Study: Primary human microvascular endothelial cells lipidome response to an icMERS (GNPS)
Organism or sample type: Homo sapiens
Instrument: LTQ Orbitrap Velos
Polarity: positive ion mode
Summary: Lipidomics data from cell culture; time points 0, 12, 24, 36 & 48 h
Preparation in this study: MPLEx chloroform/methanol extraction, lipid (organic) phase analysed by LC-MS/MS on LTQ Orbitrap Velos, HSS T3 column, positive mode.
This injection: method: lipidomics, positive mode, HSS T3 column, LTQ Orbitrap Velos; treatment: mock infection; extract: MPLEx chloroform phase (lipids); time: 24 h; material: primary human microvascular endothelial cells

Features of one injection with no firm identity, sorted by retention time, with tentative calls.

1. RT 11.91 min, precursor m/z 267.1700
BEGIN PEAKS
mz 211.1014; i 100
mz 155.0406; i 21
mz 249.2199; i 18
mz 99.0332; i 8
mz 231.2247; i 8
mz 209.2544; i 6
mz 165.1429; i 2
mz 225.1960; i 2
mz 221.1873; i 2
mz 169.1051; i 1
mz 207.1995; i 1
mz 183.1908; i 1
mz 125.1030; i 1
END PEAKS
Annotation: The ion is C12H28O4P+. A better scan would help confirm this. Much of the strong signal is not assigned to this ion.

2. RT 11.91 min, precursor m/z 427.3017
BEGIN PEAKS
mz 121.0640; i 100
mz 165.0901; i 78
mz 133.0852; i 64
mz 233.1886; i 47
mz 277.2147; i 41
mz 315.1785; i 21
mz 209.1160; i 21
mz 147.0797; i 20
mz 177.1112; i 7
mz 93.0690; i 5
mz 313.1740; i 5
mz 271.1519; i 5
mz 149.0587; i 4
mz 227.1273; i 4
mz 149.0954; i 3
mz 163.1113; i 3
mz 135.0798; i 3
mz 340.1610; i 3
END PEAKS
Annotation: [M+H]+ of C24H42O6; best candidate, uncertain: CC(C)(C)CC(C)(C)c1ccc(OCCOCCOCCOCCOCCO)cc1. Likely class: Benzene and substituted derivatives.
Fragment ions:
- 93.0690 = C7H9+
- 121.0640 = C8H9O+
- 147.0797 = C10H11O+
- 165.0901 = C10H13O2+
- 209.1160 = C12H17O3+
- 233.1886 = C16H25O+
- 271.1519 = C14H23O5+
- 277.2147 = C18H29O2+
- 315.1785 = C16H27O6+
Possible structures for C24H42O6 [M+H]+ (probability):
- CC(C)(C)CC(C)(C)c1ccc(OCCOCCOCCOCCOCCO)cc1 (0.69)
- CCCCCC(C)(C)c1ccc(OCCOCCOCCOCCOCCO)cc1 (0.04)
- none of these (0.27)

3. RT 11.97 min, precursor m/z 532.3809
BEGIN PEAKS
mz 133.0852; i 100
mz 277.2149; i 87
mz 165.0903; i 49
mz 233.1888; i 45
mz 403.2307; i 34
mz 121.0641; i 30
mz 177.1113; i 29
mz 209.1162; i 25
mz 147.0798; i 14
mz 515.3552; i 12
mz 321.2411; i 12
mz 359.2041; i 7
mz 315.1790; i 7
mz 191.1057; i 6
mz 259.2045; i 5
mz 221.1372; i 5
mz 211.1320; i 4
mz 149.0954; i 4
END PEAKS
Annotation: [M+NH4]+ of C28H50O8, probably CC(C)(C)CC(C)(C)c1ccc(OCCOCCOCCOCCOCCOCCOCCO)cc1.
Fragment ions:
- 121.0641 = C8H9O+
- 147.0798 = C10H11O+
- 165.0903 = C10H13O2+
- 191.1057 = C12H15O2+
- 209.1162 = C12H17O3+
- 233.1888 = C16H25O+ from *CCOc1ccc(C(C)(C)CC(C)(C)C)cc1
- 259.2045 = C18H27O+
- 277.2149 = C18H29O2+ from *CCOCCOc1ccc(C(C)(C)CC(C)(C)C)cc1
- 315.1790 = C16H27O6+
- 359.2041 = C18H31O7+
- 403.2307 = C20H35O8+ from *c1ccc(OCCOCCOCCOCCOCCOCCOCCO)cc1
- 515.3552 = C28H51O8+
Possible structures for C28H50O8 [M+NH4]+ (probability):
- CC(C)(C)CC(C)(C)c1ccc(OCCOCCOCCOCCOCCOCCOCCO)cc1 (0.74)
- none of these (0.26)

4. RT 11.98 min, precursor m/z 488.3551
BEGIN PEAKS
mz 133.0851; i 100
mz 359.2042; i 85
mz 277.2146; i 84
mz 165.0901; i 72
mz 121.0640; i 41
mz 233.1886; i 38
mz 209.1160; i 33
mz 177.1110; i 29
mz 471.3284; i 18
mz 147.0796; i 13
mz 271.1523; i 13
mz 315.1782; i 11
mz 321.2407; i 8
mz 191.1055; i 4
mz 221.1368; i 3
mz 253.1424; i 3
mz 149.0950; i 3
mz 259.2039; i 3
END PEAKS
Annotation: [M+NH4]+ of C26H46O7, probably CC(C)(C)CC(C)(C)c1ccc(OCCOCCOCCOCCOCCOCCO)cc1. Likely class: Benzene and substituted derivatives.
Fragment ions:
- 121.0640 = C8H9O+
- 147.0796 = C10H11O+
- 165.0901 = C10H13O2+
- 209.1160 = C12H17O3+
- 233.1886 = C16H25O+ from *CCOc1ccc(C(C)(C)CC(C)(C)C)cc1
- 271.1523 = C14H23O5+
- 315.1782 = C16H27O6+
- 359.2042 = C18H31O7+ from *c1ccc(OCCOCCOCCOCCOCCOCCO)cc1
- 471.3284 = C26H47O7+
Possible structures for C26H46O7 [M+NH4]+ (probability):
- CC(C)(C)CC(C)(C)c1ccc(OCCOCCOCCOCCOCCOCCO)cc1 (0.73)
- none of these (0.27)

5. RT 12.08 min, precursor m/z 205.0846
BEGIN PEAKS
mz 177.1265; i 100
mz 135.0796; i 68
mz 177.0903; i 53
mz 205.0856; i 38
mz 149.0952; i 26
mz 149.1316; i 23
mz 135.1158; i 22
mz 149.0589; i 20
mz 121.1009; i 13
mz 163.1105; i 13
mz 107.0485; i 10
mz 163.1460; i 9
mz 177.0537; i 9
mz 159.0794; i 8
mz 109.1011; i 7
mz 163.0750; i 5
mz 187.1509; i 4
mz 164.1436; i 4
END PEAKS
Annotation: Ion formula probably C12H13O3+.
Fragment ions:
- 107.0485 = C7H7O+
- 121.1009 = C9H13+
- 135.0796 = C9H11O+
- 149.0589 = C9H9O2+
- 149.0952 = C10H13O+
- 159.0794 = C11H11O+
- 163.0750 = C10H11O2+
- 177.0537 = C10H9O3+
- 177.0903 = C11H13O2+
- 205.0856 = C12H13O3+ precursor

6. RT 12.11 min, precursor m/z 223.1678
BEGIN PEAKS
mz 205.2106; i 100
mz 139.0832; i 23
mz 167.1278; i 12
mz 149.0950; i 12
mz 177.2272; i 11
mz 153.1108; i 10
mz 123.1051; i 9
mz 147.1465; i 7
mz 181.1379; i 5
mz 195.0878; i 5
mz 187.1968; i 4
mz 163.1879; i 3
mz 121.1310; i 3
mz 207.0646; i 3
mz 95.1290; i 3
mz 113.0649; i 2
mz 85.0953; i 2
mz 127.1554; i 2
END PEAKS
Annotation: Low-mass fragments fit 149.0950 C10H13O+.

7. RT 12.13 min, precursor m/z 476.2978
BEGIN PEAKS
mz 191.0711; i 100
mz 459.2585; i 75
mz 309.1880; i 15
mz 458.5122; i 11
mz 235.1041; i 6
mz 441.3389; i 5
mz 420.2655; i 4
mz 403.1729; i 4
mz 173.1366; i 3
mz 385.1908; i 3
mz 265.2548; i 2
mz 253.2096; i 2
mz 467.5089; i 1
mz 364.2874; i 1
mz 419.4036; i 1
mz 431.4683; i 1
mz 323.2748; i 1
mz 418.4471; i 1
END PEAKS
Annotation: Ion formula probably C27H42NO6+.

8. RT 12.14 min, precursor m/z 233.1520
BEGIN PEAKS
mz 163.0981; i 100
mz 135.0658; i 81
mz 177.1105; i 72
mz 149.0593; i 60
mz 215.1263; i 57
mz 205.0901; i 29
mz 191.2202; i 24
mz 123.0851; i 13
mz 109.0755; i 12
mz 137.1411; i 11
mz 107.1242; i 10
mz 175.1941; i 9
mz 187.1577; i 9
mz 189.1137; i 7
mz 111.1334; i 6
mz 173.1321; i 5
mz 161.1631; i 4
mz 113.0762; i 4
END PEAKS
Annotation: The ion is C15H21O2+. A better scan would help confirm this. Much of the strong signal is not assigned to this ion.
